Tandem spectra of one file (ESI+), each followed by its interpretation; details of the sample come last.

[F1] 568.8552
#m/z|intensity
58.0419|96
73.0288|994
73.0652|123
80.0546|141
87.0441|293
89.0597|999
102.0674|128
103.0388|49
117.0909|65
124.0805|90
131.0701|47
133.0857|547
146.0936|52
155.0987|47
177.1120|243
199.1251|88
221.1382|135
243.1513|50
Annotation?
By mass alone: 133.0857 C6H13O3+, 117.0909 C6H13O2+, 89.0597 C4H9O2+, 87.0441 C4H7O2+, 73.0652 C4H9O+, 73.0288 C3H5O2+. Commonly read as 133.0857 (polyethylene glycol unit), 89.0597 (polyethylene glycol unit), though other structures fit. The spectrum may be mixed. RT = 11.1 min CE 30.

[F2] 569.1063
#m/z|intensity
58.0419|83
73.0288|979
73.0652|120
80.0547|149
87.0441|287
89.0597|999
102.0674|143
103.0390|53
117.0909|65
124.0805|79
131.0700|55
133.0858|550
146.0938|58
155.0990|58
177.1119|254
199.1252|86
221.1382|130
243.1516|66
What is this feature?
Candidate ion formulas, none certain: C24H26O14P+, score 0.15. By mass alone: 133.0858 C6H13O3+, 117.0909 C6H13O2+, 103.0390 C4H7O3+, 89.0597 C4H9O2+, 87.0441 C4H7O2+, 73.0652 C4H9O+, 73.0288 C3H5O2+. Commonly read as 133.0858 (polyethylene glycol unit), 89.0597 (polyethylene glycol unit), though other structures fit. The spectrum may be mixed. RT = 11.1 min CE 30.

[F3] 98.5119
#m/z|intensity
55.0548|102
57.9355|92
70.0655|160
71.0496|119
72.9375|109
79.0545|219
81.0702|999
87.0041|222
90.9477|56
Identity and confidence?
Not annotated. RT = 11.1 min CE 30.

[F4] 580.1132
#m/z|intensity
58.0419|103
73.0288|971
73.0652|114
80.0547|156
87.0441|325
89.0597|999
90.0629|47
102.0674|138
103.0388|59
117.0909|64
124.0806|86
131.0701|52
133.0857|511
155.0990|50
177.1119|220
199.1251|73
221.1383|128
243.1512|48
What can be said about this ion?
By mass alone: 133.0857 C6H13O3+, 131.0701 C6H11O3+, 117.0909 C6H13O2+, 103.0388 C4H7O3+, 89.0597 C4H9O2+, 87.0441 C4H7O2+, 73.0652 C4H9O+, 73.0288 C3H5O2+. Commonly read as 133.0857 (polyethylene glycol unit), 89.0597 (polyethylene glycol unit), though other structures fit. The spectrum may be mixed. RT = 11.2 min CE 30.

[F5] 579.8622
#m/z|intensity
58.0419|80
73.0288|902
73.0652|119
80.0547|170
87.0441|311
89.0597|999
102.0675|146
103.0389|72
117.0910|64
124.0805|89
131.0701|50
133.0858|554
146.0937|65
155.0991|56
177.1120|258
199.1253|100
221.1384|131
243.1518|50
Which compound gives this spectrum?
By mass alone: 133.0858 C6H13O3+, 117.0910 C6H13O2+, 103.0389 C4H7O3+, 89.0597 C4H9O2+, 87.0441 C4H7O2+, 73.0652 C4H9O+, 73.0288 C3H5O2+. Commonly read as 133.0858 (polyethylene glycol unit), 89.0597 (polyethylene glycol unit), though other structures fit. The spectrum may be mixed. RT = 11.2 min CE 30.

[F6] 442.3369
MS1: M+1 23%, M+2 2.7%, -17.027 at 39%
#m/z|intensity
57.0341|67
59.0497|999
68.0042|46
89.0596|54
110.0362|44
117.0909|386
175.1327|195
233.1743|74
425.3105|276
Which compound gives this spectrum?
[M+NH4]+ of C21H44O8, probably PPG (7), CC(O)COC(C)COC(C)COC(C)COC(C)COC(C)COC(C)CO. Likely class: Organooxygen compounds. RT = 11.2 min CE 30.
Possible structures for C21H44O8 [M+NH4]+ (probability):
PPG (7), CC(O)COC(C)COC(C)COC(C)COC(C)COC(C)COC(C)CO 84%
CC(O)COCC(C)OCC(C)OCC(C)OCC(C)OCC(C)OCC(C)O 3%
none of these 13%
Peak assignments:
57.0341: C3H5O+
59.0497: C3H7O+
89.0596: C4H9O2+ (*COC(C)CO)
117.0909: C6H13O2+
175.1327: C9H19O3+
233.1743: C12H25O4+
425.3105: C21H45O8+ loss of NH3

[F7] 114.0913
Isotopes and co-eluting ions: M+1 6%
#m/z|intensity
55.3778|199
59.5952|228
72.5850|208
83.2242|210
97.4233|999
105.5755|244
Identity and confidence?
Ion formula probably C6H12NO+. A better scan would help confirm this. Some main peaks are unassigned, so the spectrum may be mixed. RT = 11.2 min CE 30.

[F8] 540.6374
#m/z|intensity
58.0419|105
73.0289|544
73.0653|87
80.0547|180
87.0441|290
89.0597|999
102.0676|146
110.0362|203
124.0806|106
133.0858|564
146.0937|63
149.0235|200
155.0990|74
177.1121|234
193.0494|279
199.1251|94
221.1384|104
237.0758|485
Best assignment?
By mass alone: 133.0858 C6H13O3+, 89.0597 C4H9O2+, 87.0441 C4H7O2+, 73.0653 C4H9O+, 73.0289 C3H5O2+. Commonly read as 133.0858 (polyethylene glycol unit), 89.0597 (polyethylene glycol unit), though other structures fit. The spectrum may be mixed. RT = 11.2 min CE 30.

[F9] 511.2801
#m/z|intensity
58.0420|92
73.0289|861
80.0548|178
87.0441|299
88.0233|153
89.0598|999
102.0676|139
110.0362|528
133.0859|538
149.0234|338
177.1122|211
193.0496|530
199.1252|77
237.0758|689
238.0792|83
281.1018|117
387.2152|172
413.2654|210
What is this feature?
Candidate ion formulas, none certain: C29H39N2O6+, score 0.58. Under C29H39N2O6+: assigned ions: 387.2152 C23H31O5+, 281.1018 C14H17O6+, 237.0758 C12H13O5+, 193.0496 C10H9O4+, 149.0234 C8H5O3+, 87.0441 C4H7O2+, 73.0289 C3H5O2+. The spectrum may be mixed. RT = 11.2 min CE 30.

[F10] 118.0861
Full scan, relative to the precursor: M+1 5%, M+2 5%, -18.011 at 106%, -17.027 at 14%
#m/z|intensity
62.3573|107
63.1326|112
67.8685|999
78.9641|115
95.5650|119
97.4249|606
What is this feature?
Ion formula probably C5H12NO2+. A better scan would help confirm this. Some main peaks are unassigned, so the spectrum may be mixed. RT = 11.3 min CE 30.

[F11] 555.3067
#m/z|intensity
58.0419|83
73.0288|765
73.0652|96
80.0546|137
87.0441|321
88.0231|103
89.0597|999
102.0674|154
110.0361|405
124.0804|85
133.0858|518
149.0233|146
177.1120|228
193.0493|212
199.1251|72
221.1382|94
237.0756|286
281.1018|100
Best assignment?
By mass alone: 133.0858 C6H13O3+, 89.0597 C4H9O2+, 87.0441 C4H7O2+, 73.0652 C4H9O+, 73.0288 C3H5O2+. Commonly read as 133.0858 (polyethylene glycol unit), 89.0597 (polyethylene glycol unit), though other structures fit. The spectrum may be mixed. RT = 11.3 min CE 30.

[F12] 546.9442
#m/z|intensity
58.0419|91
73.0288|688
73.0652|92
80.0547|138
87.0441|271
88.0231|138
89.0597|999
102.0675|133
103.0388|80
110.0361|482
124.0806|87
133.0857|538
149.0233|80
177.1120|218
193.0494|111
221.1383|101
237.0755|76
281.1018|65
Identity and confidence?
By mass alone: 133.0857 C6H13O3+, 103.0388 C4H7O3+, 89.0597 C4H9O2+, 87.0441 C4H7O2+, 73.0652 C4H9O+, 73.0288 C3H5O2+. Commonly read as 133.0857 (polyethylene glycol unit), 89.0597 (polyethylene glycol unit), though other structures fit. The spectrum may be mixed. RT = 11.3 min CE 30.

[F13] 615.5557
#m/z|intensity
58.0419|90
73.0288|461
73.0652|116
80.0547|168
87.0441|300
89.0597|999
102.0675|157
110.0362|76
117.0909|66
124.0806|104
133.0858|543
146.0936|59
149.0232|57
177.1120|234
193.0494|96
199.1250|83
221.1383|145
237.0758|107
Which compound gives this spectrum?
By mass alone: 133.0858 C6H13O3+, 117.0909 C6H13O2+, 89.0597 C4H9O2+, 87.0441 C4H7O2+, 73.0652 C4H9O+, 73.0288 C3H5O2+. Commonly read as 133.0858 (polyethylene glycol unit), 89.0597 (polyethylene glycol unit), though other structures fit. The spectrum may be mixed. RT = 11.3 min CE 30.

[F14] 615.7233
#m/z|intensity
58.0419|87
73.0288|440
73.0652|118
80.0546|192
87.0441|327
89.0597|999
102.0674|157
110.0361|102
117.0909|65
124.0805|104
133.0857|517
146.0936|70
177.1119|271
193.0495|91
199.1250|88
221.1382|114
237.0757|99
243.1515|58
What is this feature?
By mass alone: 133.0857 C6H13O3+, 117.0909 C6H13O2+, 89.0597 C4H9O2+, 87.0441 C4H7O2+, 73.0652 C4H9O+, 73.0288 C3H5O2+. Commonly read as 133.0857 (polyethylene glycol unit), 89.0597 (polyethylene glycol unit), though other structures fit. The spectrum may be mixed. RT = 11.3 min CE 30.

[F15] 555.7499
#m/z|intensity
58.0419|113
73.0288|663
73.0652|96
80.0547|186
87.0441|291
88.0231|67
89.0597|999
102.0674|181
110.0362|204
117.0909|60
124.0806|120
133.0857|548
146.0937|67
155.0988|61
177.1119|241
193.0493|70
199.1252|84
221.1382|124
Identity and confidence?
By mass alone: 133.0857 C6H13O3+, 117.0909 C6H13O2+, 89.0597 C4H9O2+, 87.0441 C4H7O2+, 73.0652 C4H9O+, 73.0288 C3H5O2+. Commonly read as 133.0857 (polyethylene glycol unit), 89.0597 (polyethylene glycol unit), though other structures fit. The spectrum may be mixed. RT = 11.4 min CE 30.

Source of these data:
Instrument: Thermo Scientific Q Exactive Plus
Accession: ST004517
